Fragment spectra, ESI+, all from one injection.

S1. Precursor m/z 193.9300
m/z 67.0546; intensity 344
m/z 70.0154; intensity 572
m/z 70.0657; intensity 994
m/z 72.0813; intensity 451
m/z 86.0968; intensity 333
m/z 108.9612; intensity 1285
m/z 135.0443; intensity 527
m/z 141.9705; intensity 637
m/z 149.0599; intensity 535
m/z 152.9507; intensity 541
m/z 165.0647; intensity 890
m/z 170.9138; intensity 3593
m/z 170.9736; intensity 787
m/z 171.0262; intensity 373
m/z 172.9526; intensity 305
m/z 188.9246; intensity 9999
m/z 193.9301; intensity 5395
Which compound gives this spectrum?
Reads as inorganic or metal-containing ion. tR 62 s.

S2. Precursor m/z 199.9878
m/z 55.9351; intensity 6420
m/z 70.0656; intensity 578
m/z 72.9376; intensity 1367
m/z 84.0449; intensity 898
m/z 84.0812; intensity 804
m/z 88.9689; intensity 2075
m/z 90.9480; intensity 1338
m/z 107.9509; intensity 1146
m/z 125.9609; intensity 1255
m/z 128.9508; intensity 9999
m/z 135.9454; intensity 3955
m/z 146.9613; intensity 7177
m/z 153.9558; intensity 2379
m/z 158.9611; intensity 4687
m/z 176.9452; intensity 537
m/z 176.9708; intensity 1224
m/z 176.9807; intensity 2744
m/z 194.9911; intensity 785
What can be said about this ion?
Reads as inorganic or metal-containing ion. tR 63 s.

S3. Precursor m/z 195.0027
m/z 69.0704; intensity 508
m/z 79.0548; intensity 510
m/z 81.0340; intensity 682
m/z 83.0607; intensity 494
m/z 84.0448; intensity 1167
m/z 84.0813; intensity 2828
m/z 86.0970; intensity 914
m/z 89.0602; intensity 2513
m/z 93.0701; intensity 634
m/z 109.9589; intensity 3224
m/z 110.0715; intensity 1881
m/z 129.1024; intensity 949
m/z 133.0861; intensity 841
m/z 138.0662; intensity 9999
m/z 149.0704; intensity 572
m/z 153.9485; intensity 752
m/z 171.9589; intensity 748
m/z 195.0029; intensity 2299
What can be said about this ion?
Formula: undetermined. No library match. tR 63 s.

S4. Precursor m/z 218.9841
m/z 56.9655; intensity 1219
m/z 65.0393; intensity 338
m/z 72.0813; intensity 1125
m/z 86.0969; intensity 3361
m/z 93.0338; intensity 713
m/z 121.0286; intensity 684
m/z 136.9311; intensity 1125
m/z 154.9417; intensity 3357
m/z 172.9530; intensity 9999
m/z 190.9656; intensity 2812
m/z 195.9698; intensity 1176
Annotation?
Reads as inorganic or metal-containing ion. tR 63 s.

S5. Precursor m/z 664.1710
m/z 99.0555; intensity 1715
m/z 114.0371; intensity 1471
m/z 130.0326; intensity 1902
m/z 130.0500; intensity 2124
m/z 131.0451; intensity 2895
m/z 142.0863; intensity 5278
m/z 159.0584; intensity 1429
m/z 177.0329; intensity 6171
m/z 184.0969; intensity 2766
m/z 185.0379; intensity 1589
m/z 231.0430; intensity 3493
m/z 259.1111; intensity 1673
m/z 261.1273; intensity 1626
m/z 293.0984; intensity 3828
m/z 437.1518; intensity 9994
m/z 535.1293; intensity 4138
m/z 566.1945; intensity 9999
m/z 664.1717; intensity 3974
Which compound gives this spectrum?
Neutral losses: C5H7NO3 to 535.1293. Small ions: 130.0500 C5H8NO3+, 99.0555 C4H7N2O+. Formula: undetermined. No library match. tR 64 s.

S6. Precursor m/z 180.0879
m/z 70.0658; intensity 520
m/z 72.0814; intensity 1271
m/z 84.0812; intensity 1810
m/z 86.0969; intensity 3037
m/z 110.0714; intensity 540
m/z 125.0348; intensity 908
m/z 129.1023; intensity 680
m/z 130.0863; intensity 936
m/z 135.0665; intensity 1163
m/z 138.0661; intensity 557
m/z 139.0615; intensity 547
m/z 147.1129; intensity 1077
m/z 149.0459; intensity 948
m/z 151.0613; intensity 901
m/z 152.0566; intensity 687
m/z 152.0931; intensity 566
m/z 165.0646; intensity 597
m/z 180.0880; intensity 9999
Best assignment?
Neutral losses: CO to 152.0931, C2H4 to 152.0566, CH5N to 149.0459, CH3NO to 135.0665. Likely formula C7H9N5O ([M+H]+, ion C7H10N5O+). A better scan would help confirm this. tR 65 s.

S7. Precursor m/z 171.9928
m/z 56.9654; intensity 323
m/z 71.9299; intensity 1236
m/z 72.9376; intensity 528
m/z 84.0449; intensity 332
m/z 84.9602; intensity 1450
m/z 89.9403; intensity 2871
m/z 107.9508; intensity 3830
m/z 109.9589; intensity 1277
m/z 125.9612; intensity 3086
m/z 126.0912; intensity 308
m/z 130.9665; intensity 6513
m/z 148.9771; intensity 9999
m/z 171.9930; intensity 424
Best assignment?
Reads as inorganic or metal-containing ion. tR 67 s.

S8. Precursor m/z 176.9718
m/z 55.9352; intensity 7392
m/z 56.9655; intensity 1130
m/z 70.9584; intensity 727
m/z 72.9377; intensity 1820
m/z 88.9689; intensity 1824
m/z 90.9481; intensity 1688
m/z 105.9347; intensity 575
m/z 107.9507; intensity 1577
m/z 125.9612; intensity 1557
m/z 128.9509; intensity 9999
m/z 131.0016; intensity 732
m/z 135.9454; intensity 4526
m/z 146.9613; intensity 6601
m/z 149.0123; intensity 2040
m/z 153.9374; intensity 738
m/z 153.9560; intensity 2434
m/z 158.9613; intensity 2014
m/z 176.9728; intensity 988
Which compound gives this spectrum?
Reads as inorganic or metal-containing ion. tR 67 s.

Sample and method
Source: Golden Syrian hamster
MS platform: Q Exactive Plus
Sample metadata: treatment: no antibiotics; health: infected with Leishmania donovani; method: C8 column, positive mode, Q Exactive Plus; material: liver
Study: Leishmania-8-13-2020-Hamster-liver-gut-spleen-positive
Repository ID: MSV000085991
